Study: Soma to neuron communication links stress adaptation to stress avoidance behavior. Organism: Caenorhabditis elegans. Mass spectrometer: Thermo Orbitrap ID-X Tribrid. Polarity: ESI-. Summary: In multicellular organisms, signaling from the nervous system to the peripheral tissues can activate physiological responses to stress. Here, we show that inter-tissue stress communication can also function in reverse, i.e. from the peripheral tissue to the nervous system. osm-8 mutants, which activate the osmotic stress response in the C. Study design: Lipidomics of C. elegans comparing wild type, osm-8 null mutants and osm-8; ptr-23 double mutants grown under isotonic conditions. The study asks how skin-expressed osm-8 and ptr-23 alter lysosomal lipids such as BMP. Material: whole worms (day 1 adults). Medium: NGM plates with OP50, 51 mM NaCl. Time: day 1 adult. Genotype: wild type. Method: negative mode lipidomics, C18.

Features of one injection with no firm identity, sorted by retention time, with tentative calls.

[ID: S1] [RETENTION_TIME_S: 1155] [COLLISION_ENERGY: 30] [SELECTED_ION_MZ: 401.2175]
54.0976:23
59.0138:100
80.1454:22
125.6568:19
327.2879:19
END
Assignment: The ion is C20H33O8-. This scan alone may not settle the call. (p = 0.96) The spectrum may be mixed.
Fragment ions: 59.0138 = C2H3O2-

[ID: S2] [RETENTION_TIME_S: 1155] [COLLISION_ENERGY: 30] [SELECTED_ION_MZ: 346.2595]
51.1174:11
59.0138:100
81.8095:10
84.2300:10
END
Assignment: The ion is C18H36NO5-. This scan alone may not settle the call. (p = 0.95).
Fragment ions: 59.0138 = C2H3O2-

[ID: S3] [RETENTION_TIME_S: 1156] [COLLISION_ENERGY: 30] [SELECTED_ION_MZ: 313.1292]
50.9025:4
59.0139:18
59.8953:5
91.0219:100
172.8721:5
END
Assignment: Tentative composition C15H21O7-. This ion alone may not settle the call. Much of the strong signal is not assigned to this ion. The spectrum may be mixed.

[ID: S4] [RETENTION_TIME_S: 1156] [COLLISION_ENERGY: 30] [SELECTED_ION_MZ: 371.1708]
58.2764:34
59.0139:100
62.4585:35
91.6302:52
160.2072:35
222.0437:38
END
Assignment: The ion is C18H27O8-. This scan alone may not settle the call. Much of the strong signal is not assigned to this ion. The spectrum may be mixed.

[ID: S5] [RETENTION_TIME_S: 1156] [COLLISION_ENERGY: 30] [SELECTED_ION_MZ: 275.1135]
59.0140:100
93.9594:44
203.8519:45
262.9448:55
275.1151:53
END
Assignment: The ion is C12H19O7-. This scan alone may not settle the call. The spectrum may be mixed.

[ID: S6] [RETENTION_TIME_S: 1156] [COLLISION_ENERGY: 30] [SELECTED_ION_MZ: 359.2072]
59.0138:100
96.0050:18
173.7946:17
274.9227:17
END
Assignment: Tentative composition C18H31O7-. (p = 0.81) The spectrum may be mixed.
Fragment ions: 59.0138 = C2H3O2-

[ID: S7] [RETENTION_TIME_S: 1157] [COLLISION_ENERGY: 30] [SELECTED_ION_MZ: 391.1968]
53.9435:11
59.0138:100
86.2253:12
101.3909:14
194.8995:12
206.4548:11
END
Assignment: Tentative composition C18H31O9-. (p = 0.66) The spectrum may be mixed.
Fragment ions: 59.0138 = C2H3O2-

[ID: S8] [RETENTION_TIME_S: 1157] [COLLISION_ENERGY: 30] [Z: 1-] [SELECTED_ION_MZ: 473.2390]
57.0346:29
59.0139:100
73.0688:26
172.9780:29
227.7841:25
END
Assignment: Candidate ion formulas, none certain: C23H37O10- (score 0.57, explains 50%). Under C23H37O10-: assigned ions: 59.0139 C2H3O2-, 57.0346 C3H5O-. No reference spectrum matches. The spectrum may be mixed.

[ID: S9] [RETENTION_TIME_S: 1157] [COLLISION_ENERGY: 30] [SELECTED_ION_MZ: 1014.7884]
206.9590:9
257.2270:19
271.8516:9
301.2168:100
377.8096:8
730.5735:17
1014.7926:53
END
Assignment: C61H109NO8P-; most likely C61H110NO8P as [M-H]-. No structure assigned. (p = 0.95).
Fragment ions: 257.2270 = C19H29-; 301.2168 = C20H29O2-; 730.5735 = C41H81NO7P-; 1014.7926 = precursor
Chance of each structure for C61H110NO8P [M-H]-: CCC=CCC=CCC=CCC=CCC=CCCCC(=O)OC(COC=CCCCCCCCCCCCCCCCC)COP(=O)(O)OCCNC(=O)CCCCCCCCCCCCCCCCC: 0.30; not listed: 0.70

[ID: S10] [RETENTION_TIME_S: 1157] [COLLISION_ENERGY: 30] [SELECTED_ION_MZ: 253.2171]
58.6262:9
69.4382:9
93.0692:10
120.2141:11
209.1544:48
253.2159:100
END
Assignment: C16H29O2-; most likely C16H30O2 as [M-H]-. No structure assigned. This scan alone may not settle the call. (p = 0.72).
Fragment ions: 209.1544 = C13H21O2- loss of C3H8; 253.2159 = precursor

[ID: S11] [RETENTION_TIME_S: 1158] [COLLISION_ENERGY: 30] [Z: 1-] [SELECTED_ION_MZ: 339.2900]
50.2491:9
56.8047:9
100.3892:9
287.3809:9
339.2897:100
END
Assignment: Tentative composition C21H39O3-. This scan alone may not settle the call. The spectrum may be mixed.

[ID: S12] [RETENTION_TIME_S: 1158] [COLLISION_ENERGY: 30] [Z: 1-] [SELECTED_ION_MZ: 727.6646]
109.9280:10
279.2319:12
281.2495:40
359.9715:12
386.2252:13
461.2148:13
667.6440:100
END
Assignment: Tentative composition C44H88NO6-. What was isolated is the M+1 isotope of that ion.

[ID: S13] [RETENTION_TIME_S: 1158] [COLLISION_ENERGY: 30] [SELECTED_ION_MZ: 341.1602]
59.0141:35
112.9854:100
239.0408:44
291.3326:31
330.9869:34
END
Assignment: Tentative composition C17H25O7-. This scan alone may not settle the call. Much of the strong signal is not assigned to this ion. The spectrum may be mixed.

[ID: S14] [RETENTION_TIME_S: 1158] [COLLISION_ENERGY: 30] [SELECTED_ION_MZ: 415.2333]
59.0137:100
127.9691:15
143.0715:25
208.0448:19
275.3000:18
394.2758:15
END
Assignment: Tentative composition C21H35O8-. (p = 0.65) The spectrum may be mixed.
Fragment ions: 59.0137 = C2H3O2-; 143.0715 = C7H11O3-

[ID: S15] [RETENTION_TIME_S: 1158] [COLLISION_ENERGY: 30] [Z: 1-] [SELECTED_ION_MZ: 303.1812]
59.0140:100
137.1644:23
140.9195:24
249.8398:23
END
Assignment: Tentative composition C15H27O6-. (p = 0.78) The spectrum may be mixed.
Fragment ions: 59.0140 = C2H3O2-
